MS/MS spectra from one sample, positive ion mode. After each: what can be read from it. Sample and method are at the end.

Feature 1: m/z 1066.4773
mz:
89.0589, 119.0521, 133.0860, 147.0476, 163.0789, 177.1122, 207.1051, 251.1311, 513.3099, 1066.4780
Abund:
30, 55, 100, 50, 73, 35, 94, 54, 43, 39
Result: By mass alone: 89.0589 C4H9O2+. Eluted at 500 s.

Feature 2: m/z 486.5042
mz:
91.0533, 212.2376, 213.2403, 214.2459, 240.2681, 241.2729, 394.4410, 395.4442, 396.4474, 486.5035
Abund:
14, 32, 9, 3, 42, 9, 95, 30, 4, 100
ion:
C7H7+, C14H30N+, -, -, C16H34N+, -, C27H56N+ (loss of C7H8), -, -, C34H64N+ (precursor)
Result: Ion C34H64N+, likely [M]+ of C34H64N; structure open. Likely class: Benzene and substituted derivatives. Eluted at 582 s.
Candidates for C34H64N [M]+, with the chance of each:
  CCCCCCCCCCCCCC[N+](C)(CCCCCCCCCCCC)Cc1ccccc1 (in silico), p=0.17
  benzyl-methyl-di(tridecyl)azanium, CCCCCCCCCCCCC[N+](C)(CCCCCCCCCCCCC)Cc1ccccc1, p=0.06
  none of these, p=0.77

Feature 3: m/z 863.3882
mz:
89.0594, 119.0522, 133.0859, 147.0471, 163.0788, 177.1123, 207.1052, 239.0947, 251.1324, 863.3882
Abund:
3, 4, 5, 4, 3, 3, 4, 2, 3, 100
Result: By mass alone: 89.0594 C4H9O2+. Eluted at 566 s.

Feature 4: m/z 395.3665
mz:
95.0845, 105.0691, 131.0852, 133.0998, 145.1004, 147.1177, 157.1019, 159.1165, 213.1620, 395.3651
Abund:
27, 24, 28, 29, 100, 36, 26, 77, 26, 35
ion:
C7H11+, C8H9+, C10H11+, -, C11H13+, C11H15+, C12H13+, C12H15+, -, C29H47+ (precursor)
Result: Tentative composition C29H47+. Likely class: Steroids and steroid derivatives. Eluted at 501 s.
Candidates, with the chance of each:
  Ikshusterol, CCC(CCC(C)C1CCC2C3C(O)C=C4CC(O)CCC4(C)C3CCC12C)C(C)C as [M+H-2H2O]+, p=0.19
  Stigmast-4-ene-3,6-diol, CCC(CCC(C)C1CCC2C3CC(O)C4=CC(O)CCC4(C)C3CCC12C)C(C)C as [M+H-2H2O]+, p=0.04
  CCC(CCC(C)C1CCC2C3C=CC4=CC=CCC4(C)C3CCC12C)C(C)C as [M+H]+, p=0.04
  none of these, p=0.73

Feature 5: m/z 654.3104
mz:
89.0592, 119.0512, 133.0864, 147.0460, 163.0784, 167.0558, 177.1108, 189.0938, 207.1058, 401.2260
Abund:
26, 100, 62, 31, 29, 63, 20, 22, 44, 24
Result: By mass alone: 89.0592 C4H9O2+. Eluted at 521 s.

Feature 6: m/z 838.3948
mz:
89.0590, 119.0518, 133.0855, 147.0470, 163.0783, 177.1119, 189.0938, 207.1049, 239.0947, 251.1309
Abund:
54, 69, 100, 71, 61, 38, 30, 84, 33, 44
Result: By mass alone: 89.0590 C4H9O2+. Eluted at 567 s.

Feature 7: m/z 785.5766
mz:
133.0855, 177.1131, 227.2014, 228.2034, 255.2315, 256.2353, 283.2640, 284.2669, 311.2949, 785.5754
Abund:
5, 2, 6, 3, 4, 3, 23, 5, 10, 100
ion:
-, -, C14H27O2+, -, C16H31O2+, -, C18H35O2+, -, C20H39O2+, C42H82NaO11+ (precursor)
Result: Ion C42H82NaO11+, likely [M+Na]+ of C42H82O11; structure open. Likely class: Glycerolipids. Another ion of the same compound would help confirm this. Eluted at 553 s.

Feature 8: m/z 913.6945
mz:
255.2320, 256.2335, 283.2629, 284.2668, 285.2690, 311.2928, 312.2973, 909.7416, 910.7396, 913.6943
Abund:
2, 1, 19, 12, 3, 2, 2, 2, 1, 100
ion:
C16H31O2+, -, C18H35O2+, -, -, C20H39O2+, -, -, -, C50H98NaO12+ (precursor)
Result: Ion C50H98NaO12+, likely [M+Na]+ of C50H98O12; structure open. Another ion of the same compound would help confirm this. Eluted at 580 s.

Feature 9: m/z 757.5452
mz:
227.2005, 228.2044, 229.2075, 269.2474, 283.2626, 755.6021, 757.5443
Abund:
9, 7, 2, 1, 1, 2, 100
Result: Tentative composition C40H78NaO11+. Eluted at 531 s.

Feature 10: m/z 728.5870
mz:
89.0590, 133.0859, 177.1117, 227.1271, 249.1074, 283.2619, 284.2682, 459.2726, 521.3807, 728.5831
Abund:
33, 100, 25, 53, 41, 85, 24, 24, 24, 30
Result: Tentatively CCCCCCCCCCCCCCCCCCOCCOCCOCCOCCOCCOCCOCCOCCOCCOCCO or a related isomer (C38H78O11, [M+NH4]+). Eluted at 501 s.

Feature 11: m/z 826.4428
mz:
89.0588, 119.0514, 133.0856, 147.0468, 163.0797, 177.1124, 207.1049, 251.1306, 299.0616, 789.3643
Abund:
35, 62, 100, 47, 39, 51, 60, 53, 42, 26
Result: By mass alone: 89.0588 C4H9O2+. Eluted at 513 s.

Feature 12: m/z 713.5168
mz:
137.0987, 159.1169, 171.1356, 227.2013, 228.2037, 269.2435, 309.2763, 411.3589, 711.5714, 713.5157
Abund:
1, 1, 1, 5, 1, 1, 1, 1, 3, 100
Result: Tentative composition C38H74NaO10+. Another ion of the same compound would help confirm this. Eluted at 535 s.

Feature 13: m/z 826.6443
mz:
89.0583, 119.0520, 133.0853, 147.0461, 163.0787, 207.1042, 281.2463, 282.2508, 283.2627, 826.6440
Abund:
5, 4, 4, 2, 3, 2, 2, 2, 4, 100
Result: Unknown. Eluted at 595 s.

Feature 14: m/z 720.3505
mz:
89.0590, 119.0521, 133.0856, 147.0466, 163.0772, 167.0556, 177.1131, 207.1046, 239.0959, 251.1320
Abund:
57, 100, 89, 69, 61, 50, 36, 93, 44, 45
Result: By mass alone: 89.0590 C4H9O2+. Eluted at 518 s.

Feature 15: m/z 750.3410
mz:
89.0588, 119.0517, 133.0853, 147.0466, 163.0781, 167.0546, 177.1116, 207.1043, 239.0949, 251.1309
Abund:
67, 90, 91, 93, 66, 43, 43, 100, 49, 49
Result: By mass alone: 89.0588 C4H9O2+. Eluted at 571 s.

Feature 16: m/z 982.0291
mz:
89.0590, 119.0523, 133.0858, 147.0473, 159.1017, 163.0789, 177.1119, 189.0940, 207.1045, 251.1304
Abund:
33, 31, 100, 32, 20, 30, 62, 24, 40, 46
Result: By mass alone: 89.0590 C4H9O2+. Eluted at 505 s.

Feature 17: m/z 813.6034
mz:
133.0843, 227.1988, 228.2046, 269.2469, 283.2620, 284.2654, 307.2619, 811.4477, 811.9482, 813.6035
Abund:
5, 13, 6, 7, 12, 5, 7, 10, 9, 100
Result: Tentative composition C44H86NaO11+. Another ion of the same compound would help confirm this. Eluted at 579 s.

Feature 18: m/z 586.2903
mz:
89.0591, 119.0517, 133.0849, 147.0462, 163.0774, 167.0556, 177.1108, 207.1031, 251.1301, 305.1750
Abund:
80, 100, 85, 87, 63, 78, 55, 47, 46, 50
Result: By mass alone: 89.0591 C4H9O2+. Eluted at 522 s.

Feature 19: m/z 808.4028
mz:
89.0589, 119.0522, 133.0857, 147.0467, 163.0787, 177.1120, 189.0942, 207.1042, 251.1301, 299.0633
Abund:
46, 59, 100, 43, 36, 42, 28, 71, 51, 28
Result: By mass alone: 89.0589 C4H9O2+. Eluted at 514 s.

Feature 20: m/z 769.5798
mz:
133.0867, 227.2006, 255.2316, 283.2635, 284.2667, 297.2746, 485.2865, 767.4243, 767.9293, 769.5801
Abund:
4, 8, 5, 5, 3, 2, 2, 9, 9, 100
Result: Unassigned. Eluted at 582 s.

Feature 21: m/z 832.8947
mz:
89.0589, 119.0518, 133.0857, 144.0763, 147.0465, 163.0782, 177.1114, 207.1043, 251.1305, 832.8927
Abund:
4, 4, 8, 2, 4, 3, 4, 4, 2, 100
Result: By mass alone: 144.0763 C5H10N3O2+, 89.0589 C4H9O2+. Eluted at 511 s.

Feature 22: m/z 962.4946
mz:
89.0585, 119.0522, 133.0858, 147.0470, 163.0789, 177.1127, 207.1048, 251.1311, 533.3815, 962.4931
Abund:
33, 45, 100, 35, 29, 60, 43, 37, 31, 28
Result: Not annotated. Eluted at 506 s.

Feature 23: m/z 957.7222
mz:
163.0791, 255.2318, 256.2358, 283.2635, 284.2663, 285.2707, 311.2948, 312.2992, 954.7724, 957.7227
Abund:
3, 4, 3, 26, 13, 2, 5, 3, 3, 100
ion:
-, C16H31O2+, -, C18H35O2+, -, -, C20H39O2+, -, -, C52H102NaO13+ (precursor)
Result: Ion C52H102NaO13+, likely [M+Na]+ of C52H102O13; structure open. Another ion of the same compound would help confirm this. Eluted at 576 s.

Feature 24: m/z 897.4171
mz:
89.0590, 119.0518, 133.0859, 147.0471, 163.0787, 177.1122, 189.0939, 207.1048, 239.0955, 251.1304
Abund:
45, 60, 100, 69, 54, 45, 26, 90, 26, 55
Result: By mass alone: 89.0590 C4H9O2+. Eluted at 593 s.

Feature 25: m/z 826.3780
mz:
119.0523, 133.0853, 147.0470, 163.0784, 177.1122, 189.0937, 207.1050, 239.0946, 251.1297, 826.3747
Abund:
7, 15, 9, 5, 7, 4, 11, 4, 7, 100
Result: Unassigned. Eluted at 537 s.

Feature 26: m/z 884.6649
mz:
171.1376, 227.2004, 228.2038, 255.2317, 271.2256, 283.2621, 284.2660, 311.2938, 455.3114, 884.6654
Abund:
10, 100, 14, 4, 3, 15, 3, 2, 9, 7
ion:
C10H19O2+, C14H27O2+, -, -, -, C18H35O2+, -, -, -, C46H94NO14+ (precursor)
Result: Ion C46H94NO14+, likely [M+NH4]+ of C46H90O14; structure open. Eluted at 525 s.
Candidates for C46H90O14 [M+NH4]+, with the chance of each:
  CCCCCCCCCCCC(=O)OCCOCCOCCOCCOCCOCCOCCOCCOCCOCCOCCOC(=O)CCCCCCCCCCC, p=0.30
  CCCCCCCCCCCCCC(=O)OCCOCCOCCOCCOCCOCCOCCOCCOCCOCCOCCOC(=O)CCCCCCCCC (in silico), p=0.08
  none of these, p=0.62

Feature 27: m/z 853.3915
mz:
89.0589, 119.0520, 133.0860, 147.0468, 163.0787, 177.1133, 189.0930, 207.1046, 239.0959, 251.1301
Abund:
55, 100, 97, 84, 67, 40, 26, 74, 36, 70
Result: By mass alone: 89.0589 C4H9O2+. Eluted at 598 s.

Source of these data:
Species: Homo sapiens
Mass spectrometer: maXis
Study design: Skin swab metabolomics from transplant recipients on immunosuppressant therapy. Swabs were taken from face, hand and axilla at two visits (clinic ). The design supports comparing body sites within the same subjects.
Method: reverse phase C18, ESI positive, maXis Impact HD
Side: Left
Treatment: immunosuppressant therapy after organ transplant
Material: hand skin swab
Clinical group: transplant recipients, chronic illness
Time: lab visit
Extract: methanol 100%
Study: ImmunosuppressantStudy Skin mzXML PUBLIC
